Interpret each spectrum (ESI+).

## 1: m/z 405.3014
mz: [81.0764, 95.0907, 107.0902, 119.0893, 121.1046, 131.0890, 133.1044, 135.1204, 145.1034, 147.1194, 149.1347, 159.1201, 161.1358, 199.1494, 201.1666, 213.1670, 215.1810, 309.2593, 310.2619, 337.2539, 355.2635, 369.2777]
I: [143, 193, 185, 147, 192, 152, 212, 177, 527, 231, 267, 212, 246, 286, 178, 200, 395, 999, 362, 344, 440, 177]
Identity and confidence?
[M+H]+ of C25H40O4; best candidate, uncertain: methyl (3alpha)-3-hydroxy-12-oxocholan-24-oate, COC(=O)CCC(C)C1CCC2C3CCC4CC(O)CCC4(C)C3CC(=O)C12C. Class: Steroids and steroid derivatives. Estimated probability 0.52. Retention time: 6.7 min.
Annotated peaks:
145.1034 = C11H13+
147.1194 = C11H15+
149.1347 = C11H17+
199.1494 = C15H19+
201.1666 = C15H21+
213.1670 = C16H21+ (loss of C9H20O4)
215.1810 = C16H23+ (loss of C9H18O4)
309.2593 = C23H33+ (loss of C2H8O4)
337.2539 = C24H33O+ (loss of CH8O3)
Possible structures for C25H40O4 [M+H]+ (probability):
0.52 methyl (3alpha)-3-hydroxy-12-oxocholan-24-oate, COC(=O)CCC(C)C1CCC2C3CCC4CC(O)CCC4(C)C3CC(=O)C12C
0.09 COC1CCC2(C)C(CCC3C2CC(=O)C2(C)C(C(C)CCC(=O)O)CCC32)C1
0.08 COC(=O)CCC(C)C1CCC2C3CCC4CCCCC4(C)C3C(O)C(=O)C12C
0.04 COC(=O)CCC(C)C1CCC2C3C(=O)CC4CC(O)CCC4(C)C3CCC12C
0.27 something else

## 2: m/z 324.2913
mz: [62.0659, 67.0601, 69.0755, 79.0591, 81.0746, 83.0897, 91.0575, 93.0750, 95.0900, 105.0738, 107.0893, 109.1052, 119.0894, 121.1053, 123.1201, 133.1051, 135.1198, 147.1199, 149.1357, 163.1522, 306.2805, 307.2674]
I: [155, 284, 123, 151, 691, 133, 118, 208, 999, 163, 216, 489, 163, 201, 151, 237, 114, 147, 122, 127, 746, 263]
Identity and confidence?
Ion formula C20H38NO2+; adduct and structure open. A better scan would help confirm this. Much of the strong signal is not assigned to this ion. Retention time: 7.3 min.

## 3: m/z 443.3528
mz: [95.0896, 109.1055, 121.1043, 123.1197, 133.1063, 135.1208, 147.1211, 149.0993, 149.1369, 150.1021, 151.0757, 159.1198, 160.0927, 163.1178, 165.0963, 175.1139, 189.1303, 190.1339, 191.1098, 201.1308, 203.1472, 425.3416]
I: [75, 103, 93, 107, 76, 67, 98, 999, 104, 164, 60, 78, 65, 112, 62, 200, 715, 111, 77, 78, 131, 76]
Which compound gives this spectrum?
Ion formula C29H47O3+; adduct and structure open. A better scan would help confirm this. Much of the strong signal is not assigned to this ion. Retention time: 6.7 min.

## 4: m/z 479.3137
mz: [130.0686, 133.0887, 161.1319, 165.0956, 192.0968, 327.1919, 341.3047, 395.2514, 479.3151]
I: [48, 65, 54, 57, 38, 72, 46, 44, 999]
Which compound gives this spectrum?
Ion formula probably C29H44NaO4+. A better scan would help confirm this. Retention time: 7.7 min.

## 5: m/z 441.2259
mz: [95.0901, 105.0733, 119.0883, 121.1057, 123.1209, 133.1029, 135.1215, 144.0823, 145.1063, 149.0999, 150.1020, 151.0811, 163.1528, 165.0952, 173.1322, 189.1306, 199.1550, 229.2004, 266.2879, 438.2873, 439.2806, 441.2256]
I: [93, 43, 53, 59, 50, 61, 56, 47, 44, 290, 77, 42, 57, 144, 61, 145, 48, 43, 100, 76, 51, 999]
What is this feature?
Ion formula C24H34NaO6+; adduct and structure open. A better scan would help confirm this. Retention time: 7.0 min.

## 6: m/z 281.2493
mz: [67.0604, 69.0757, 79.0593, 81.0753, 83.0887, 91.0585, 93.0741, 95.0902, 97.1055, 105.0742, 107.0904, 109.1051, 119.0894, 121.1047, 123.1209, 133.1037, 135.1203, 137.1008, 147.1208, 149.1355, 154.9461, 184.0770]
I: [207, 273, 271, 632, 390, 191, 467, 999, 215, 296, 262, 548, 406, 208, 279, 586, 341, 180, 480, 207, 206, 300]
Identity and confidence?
Unassigned. Retention time: 6.8 min.

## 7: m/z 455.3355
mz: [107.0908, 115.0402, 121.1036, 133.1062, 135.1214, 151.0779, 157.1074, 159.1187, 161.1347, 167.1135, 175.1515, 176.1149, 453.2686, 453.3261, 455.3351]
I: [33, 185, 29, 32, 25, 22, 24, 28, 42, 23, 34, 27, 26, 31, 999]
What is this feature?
Ion formula probably C24H48NaO6+. A better scan would help confirm this. Estimated probability 0.82. Retention time: 7.3 min.
Annotated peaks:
115.0402 = C5H7O3+
121.1036 = C9H13+
151.0779 = C9H11O2+
159.1187 = C12H15+
161.1347 = C12H17+
455.3351 = C24H48NaO6+ precursor

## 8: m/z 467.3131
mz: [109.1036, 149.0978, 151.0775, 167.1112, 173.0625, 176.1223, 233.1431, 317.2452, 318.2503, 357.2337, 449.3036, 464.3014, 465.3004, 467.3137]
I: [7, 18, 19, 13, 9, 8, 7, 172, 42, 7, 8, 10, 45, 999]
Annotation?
Ion formula probably C28H44NaO4+. A better scan would help confirm this. Retention time: 7.2 min.

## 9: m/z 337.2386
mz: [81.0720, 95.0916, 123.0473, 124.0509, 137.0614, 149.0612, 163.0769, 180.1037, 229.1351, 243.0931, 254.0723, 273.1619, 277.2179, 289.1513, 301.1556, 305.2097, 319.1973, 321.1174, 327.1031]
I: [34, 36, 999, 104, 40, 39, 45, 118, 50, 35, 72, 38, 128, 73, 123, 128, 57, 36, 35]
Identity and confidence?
Ion formula probably C20H33O4+. Much of the strong signal is not assigned to this ion. Retention time: 6.9 min.

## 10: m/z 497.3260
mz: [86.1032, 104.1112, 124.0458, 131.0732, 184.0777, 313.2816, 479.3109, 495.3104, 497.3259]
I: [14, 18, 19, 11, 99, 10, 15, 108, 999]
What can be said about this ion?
Ion formula probably C29H46NaO5+. A better scan would help confirm this. Retention time: 6.9 min.

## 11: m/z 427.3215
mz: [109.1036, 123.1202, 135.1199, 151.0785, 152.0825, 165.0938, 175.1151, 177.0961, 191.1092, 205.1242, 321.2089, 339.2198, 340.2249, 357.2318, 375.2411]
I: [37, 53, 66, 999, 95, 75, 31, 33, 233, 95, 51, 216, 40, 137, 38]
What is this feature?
Likely formula C28H42O3 ([M+H]+, ion C28H43O3+). Much of the strong signal is not assigned to this ion. Retention time: 7.2 min.

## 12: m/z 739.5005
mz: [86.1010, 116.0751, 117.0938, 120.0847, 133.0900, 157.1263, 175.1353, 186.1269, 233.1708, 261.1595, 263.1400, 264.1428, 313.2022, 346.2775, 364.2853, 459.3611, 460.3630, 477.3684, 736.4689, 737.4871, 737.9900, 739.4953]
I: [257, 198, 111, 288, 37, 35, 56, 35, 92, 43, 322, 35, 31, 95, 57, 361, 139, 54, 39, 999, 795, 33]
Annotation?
Ion formula probably C42H67N4O7+. A better scan would help confirm this. Retention time: 7.9 min.

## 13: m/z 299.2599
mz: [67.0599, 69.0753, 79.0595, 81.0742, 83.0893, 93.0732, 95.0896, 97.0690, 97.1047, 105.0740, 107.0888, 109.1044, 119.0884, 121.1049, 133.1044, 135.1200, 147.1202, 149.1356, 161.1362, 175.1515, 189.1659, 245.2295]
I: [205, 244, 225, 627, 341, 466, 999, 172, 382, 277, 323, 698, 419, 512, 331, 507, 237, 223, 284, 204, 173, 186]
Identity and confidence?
Ion formula C18H35O3+; adduct and structure open. A better scan would help confirm this. Much of the strong signal is not assigned to this ion. Retention time: 6.8 min.

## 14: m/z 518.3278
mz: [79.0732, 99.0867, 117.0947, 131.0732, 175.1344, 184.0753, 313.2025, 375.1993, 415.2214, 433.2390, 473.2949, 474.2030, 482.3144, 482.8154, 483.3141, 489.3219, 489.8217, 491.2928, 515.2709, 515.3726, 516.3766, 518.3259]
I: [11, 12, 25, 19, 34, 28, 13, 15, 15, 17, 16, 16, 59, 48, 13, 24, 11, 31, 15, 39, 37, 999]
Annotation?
Ion formula probably C26H49NO7P+. A better scan would help confirm this. Retention time: 7.1 min.

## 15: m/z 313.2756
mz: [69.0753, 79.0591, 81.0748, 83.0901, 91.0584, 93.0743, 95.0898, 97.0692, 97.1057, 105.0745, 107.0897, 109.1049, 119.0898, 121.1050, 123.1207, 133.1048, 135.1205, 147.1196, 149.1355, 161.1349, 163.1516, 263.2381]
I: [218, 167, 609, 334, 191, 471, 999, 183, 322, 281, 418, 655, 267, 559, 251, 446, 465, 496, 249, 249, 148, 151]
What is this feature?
Ion formula probably C19H37O3+. A better scan would help confirm this. Much of the strong signal is not assigned to this ion. Retention time: 7.7 min.

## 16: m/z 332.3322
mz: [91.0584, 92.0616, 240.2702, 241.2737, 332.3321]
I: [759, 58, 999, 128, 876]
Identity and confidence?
Likely Benzyl-dimethyl-tetradecylammonium, CCCCCCCCCCCCCC[N+](C)(C)Cc1ccccc1 or a close isomer (C23H42N, [M]+). A better scan would help confirm this. Estimated probability 0.90. Retention time: 7.0 min.
Annotated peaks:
240.2702 = C16H34N+ (loss of C7H8)
332.3321 = C23H42N+ precursor
Possible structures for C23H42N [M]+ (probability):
0.90 Benzyl-dimethyl-tetradecylammonium, CCCCCCCCCCCCCC[N+](C)(C)Cc1ccccc1
0.10 something else

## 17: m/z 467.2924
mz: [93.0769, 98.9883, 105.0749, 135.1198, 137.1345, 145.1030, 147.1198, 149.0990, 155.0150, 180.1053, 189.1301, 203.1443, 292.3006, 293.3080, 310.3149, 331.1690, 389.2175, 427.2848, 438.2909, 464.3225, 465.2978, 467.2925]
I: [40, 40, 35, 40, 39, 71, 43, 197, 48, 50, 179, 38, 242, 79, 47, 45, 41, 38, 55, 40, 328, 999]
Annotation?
No annotation. Retention time: 6.9 min.

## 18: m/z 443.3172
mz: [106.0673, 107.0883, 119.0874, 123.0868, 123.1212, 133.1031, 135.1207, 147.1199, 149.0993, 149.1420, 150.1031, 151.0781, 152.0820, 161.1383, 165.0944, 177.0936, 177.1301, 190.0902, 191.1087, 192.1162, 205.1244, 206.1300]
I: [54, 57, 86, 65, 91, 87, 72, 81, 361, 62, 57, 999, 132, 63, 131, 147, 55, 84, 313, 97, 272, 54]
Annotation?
Tentatively CC(=CCCC1(C)CCc2c(C)c(O)cc(C)c2O1)CCC=C(C)CCCC(C)C(=O)O or a related isomer (C28H42O4, [M+H]+). Estimated probability 0.52. Retention time: 7.9 min.
Annotated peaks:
119.0874 = C9H11+
133.1031 = C10H13+
151.0781 = C9H11O2+
177.0936 = C11H13O2+
177.1301 = C12H17O+
191.1087 = C12H15O2+
205.1244 = C13H17O2+
Possible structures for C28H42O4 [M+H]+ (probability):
0.08 CC(=CCCC1(C)CCc2c(C)c(O)cc(C)c2O1)CCC=C(C)CCCC(C)C(=O)O
0.08 COc1cc(C)c2c(c1)CCC(C)(CCC=C(C)CCC=C(C)CCCC(C)C(=O)O)O2
0.07 CC(=CCCC1(C)CCc2cc(O)c(C)c(C)c2O1)CCC=C(C)CCCC(C)C(=O)O (in silico)
0.04 COC(=O)C(C)CCCC(C)=CCCC(C)=CCCC1(C)CCc2cc(O)cc(C)c2O1
0.73 something else

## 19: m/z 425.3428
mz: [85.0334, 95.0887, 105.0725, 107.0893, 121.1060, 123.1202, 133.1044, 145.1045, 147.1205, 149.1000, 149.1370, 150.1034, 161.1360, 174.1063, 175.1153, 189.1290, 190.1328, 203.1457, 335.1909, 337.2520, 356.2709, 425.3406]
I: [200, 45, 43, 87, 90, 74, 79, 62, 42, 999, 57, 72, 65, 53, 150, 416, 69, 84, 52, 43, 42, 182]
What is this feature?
Ion formula probably C29H45O2+. Much of the strong signal is not assigned to this ion. Retention time: 6.7 min.

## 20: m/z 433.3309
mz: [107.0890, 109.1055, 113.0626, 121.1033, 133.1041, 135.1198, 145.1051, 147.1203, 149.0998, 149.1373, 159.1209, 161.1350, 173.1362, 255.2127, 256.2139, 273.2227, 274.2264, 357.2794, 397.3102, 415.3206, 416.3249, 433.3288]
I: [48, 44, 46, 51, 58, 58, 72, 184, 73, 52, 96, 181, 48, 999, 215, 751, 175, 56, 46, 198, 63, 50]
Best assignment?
Ion formula probably C27H45O4+. A better scan would help confirm this. Estimated probability 0.89. Retention time: 7.2 min.
Annotated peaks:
121.1033 = C9H13+
161.1350 = C12H17+
255.2127 = C19H27+ (loss of C8H18O4)
273.2227 = C19H29O+ (loss of C8H16O3)
357.2794 = C24H37O2+ (loss of C3H8O2)
Possible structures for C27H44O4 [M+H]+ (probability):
0.17 CC1COC(C2(O)OC3CC4C5CCC6CC(O)CCC6(C)C5CCC4(C)C3C2C)C1
0.04 CC1COC2(OC3CC4C5CCC6CC(O)CCC6(C)C5CCC4(C)C3C2C)C(O)C1
0.04 Barbourgenin, CC1C2C(CC3C4CCC5CC(O)CCC5(C)C4CCC32C)OC12CCC(CO)CO2
0.75 something else

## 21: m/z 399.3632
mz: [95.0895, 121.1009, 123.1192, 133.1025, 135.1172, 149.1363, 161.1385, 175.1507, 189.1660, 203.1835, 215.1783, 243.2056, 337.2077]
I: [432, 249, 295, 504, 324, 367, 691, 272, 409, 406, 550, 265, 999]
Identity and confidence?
Likely formula C28H46O ([M+H]+, ion C28H47O+). Retention time: 7.7 min.

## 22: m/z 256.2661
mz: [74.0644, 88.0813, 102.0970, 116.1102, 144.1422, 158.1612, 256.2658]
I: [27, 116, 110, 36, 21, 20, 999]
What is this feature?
Ion formula probably C16H34NO+. A better scan would help confirm this. Retention time: 7.9 min.

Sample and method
Organism: Mus musculus
Mass spectrometer: impact
Study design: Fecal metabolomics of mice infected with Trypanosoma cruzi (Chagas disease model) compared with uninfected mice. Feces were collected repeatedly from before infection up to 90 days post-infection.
Treatment: uninfected control
Latitude and longitude as deposited: 32.84 N, 117.26 W
Infection phase: post
Time: day 90 post-infection
Material: feces
Method: LC-MS C18 positive ESI, maXis Impact
Extract: 50% methanol
Health: healthy
